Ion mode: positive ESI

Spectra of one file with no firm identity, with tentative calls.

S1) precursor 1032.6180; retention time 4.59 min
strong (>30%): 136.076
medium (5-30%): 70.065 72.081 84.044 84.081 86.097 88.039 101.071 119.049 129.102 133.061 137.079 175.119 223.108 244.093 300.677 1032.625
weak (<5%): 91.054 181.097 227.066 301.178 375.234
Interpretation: By mass alone: 136.076 C8H10NO+, 129.102 C6H13N2O+, 101.071 C4H9N2O+, 88.039 C3H6NO2+, 86.097 C5H12N+, 84.081 C5H10N+, 84.044 C4H6NO+, 72.081 C4H10N+, 70.065 C4H8N+.

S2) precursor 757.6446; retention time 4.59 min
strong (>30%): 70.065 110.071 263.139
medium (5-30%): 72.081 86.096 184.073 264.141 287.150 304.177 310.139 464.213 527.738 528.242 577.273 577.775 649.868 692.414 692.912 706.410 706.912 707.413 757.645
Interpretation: By mass alone: 110.071 C5H8N3+, 86.096 C5H12N+, 72.081 C4H10N+, 70.065 C4H8N+.

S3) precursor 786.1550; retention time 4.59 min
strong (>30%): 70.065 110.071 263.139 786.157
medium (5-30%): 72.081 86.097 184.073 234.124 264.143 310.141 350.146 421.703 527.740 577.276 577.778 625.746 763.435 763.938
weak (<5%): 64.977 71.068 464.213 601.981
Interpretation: By mass alone: 110.071 C5H8N3+, 86.097 C5H12N+, 72.081 C4H10N+, 70.065 C4H8N+.

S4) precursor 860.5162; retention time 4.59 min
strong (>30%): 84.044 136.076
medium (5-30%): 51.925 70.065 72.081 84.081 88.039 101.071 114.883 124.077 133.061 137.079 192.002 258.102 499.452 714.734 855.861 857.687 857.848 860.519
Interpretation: By mass alone: 136.076 C8H10NO+, 101.071 C4H9N2O+, 88.039 C3H6NO2+, 84.081 C5H10N+, 84.044 C4H6NO+, 72.081 C4H10N+, 70.065 C4H8N+.

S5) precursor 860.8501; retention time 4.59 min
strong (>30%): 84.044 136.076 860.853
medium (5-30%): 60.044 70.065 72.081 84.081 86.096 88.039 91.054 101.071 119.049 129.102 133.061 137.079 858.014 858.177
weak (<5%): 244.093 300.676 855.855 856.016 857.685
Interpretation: By mass alone: 136.076 C8H10NO+, 129.102 C6H13N2O+, 101.071 C4H9N2O+, 91.054 C7H7+, 88.039 C3H6NO2+, 86.096 C5H12N+, 84.081 C5H10N+, 84.044 C4H6NO+, 72.081 C4H10N+, 70.065 C4H8N+, 60.044 C2H6NO+.

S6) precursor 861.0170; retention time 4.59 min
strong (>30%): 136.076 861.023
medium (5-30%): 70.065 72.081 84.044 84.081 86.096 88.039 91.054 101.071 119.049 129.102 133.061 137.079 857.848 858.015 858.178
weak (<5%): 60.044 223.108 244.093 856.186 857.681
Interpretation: By mass alone: 136.076 C8H10NO+, 129.102 C6H13N2O+, 101.071 C4H9N2O+, 91.054 C7H7+, 88.039 C3H6NO2+, 86.096 C5H12N+, 84.081 C5H10N+, 84.044 C4H6NO+, 72.081 C4H10N+, 70.065 C4H8N+.

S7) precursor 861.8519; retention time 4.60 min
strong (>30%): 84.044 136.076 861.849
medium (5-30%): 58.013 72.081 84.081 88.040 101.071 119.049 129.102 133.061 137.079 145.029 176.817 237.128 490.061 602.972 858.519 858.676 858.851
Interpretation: By mass alone: 136.076 C8H10NO+, 129.102 C6H13N2O+, 101.071 C4H9N2O+, 88.040 C3H6NO2+, 84.081 C5H10N+, 84.044 C4H6NO+, 72.081 C4H10N+.

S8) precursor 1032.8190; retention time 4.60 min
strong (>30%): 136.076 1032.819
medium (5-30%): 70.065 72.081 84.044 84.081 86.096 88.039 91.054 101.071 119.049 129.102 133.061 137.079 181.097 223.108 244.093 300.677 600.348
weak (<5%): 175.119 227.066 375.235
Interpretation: By mass alone: 136.076 C8H10NO+, 129.102 C6H13N2O+, 101.071 C4H9N2O+, 91.054 C7H7+, 88.039 C3H6NO2+, 86.096 C5H12N+, 84.081 C5H10N+, 84.044 C4H6NO+, 72.081 C4H10N+, 70.065 C4H8N+.

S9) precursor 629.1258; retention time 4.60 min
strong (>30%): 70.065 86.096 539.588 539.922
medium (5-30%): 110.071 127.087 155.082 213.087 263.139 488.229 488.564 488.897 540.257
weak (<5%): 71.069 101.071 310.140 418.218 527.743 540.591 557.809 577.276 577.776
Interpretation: By mass alone: 155.082 C7H11N2O2+, 127.087 C6H11N2O+, 110.071 C5H8N3+, 86.096 C5H12N+, 70.065 C4H8N+.

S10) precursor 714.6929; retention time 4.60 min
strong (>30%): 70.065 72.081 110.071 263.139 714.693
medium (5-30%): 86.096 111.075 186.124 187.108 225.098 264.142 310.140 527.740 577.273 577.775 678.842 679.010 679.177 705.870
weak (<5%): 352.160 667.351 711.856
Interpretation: By mass alone: 110.071 C5H8N3+, 86.096 C5H12N+, 72.081 C4H10N+, 70.065 C4H8N+.

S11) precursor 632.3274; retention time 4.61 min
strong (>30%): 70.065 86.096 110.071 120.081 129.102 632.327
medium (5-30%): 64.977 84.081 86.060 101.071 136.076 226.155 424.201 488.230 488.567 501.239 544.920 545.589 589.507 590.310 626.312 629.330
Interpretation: By mass alone: 136.076 C8H10NO+, 129.102 C6H13N2O+, 120.081 C8H10N+, 110.071 C5H8N3+, 101.071 C4H9N2O+, 86.096 C5H12N+, 86.060 C4H8NO+, 84.081 C5H10N+, 70.065 C4H8N+.

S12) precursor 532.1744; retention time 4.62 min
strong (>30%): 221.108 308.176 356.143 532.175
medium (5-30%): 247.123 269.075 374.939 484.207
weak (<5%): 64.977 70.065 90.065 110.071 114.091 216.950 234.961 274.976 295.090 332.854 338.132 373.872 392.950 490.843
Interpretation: Likely formula C25H29N3O8S ([M+H]+, ion C25H30N3O8S+). Likely class: Benzothiazepines. Confidence 0.83.
Peak assignments: m/z 110.071 C5H8N3+; m/z 221.108 C15H13N2+; m/z 247.123 C17H15N2+; m/z 269.075 C15H13N2OS+; m/z 295.090 C17H15N2OS+; m/z 308.176 C19H22N3O+; m/z 356.143 C19H22N3O2S+; m/z 484.207 C25H30N3O7+; m/z 532.175 precursor
Chance of each structure for C25H29N3O8S [M+H]+: O=C(O)C1OC(OCCN2CCN(C3=Nc4ccccc4[S+]([O-])c4ccccc43)CC2)C(O)C(O)C1O (in silico): 13%; something else: 87%

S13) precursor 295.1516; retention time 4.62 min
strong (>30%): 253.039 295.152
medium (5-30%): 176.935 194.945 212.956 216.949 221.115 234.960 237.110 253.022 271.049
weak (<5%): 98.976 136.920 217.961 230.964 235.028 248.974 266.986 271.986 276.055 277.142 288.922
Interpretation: Tentative composition C14H24NaO5+. This ion alone may not settle the call.

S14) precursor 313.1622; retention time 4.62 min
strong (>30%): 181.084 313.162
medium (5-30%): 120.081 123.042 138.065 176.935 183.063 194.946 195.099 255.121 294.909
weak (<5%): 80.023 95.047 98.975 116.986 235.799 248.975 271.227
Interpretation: Ranked ion formulas (unconfirmed): C14H26NaO6+ (score 0.09, explains 59%). By mass alone: 120.081 C8H10N+.

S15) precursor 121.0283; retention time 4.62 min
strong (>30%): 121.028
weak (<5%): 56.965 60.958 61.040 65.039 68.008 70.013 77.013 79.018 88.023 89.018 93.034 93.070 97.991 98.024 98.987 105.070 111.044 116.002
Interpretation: Ion formula C7H5O2+; adduct and structure open.

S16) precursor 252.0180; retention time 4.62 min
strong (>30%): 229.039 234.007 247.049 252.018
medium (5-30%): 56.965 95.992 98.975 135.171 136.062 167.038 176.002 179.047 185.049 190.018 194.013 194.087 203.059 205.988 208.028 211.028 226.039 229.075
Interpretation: Losses from the precursor: H2O to 234.007, CO2 to 208.028.

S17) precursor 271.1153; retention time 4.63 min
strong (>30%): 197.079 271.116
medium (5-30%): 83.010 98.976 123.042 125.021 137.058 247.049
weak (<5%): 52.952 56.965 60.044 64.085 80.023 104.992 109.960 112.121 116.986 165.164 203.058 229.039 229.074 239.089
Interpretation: Tentative composition C11H20NaO6+. Confidence 0.52.
Peak assignments: m/z 83.010 C2H4NaO2+; m/z 123.042 C5H8NaO2+; m/z 125.021 C4H6NaO3+; m/z 137.058 C6H10NaO2+; m/z 197.079 C8H14NaO4+; m/z 239.089 C10H16NaO5+; m/z 271.116 precursor

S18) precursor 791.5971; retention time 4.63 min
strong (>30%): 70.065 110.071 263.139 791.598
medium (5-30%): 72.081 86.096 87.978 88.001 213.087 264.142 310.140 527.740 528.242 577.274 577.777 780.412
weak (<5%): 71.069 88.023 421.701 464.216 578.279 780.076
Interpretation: By mass alone: 110.071 C5H8N3+, 86.096 C5H12N+, 72.081 C4H10N+, 70.065 C4H8N+.

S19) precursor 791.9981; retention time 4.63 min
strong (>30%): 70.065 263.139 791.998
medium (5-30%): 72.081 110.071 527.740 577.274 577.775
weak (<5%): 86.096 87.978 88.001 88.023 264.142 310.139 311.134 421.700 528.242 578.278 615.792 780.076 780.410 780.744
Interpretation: By mass alone: 110.071 C5H8N3+, 86.096 C5H12N+, 72.081 C4H10N+, 70.065 C4H8N+.

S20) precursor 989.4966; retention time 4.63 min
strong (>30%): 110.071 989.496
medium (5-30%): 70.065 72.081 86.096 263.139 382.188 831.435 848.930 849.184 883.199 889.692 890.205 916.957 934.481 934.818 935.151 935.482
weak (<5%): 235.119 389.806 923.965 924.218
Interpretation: By mass alone: 110.071 C5H8N3+, 86.096 C5H12N+, 72.081 C4H10N+, 70.065 C4H8N+.

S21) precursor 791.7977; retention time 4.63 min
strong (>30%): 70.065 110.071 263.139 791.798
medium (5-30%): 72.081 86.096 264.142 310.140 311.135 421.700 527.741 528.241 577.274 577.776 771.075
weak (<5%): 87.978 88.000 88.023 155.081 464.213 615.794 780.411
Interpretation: By mass alone: 110.071 C5H8N3+, 86.096 C5H12N+, 72.081 C4H10N+, 70.065 C4H8N+.

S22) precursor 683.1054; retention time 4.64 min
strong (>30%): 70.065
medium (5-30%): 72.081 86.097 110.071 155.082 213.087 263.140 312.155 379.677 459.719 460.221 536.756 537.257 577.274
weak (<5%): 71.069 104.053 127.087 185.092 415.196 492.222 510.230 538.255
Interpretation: By mass alone: 155.082 C7H11N2O2+, 110.071 C5H8N3+, 86.097 C5H12N+, 72.081 C4H10N+, 70.065 C4H8N+.
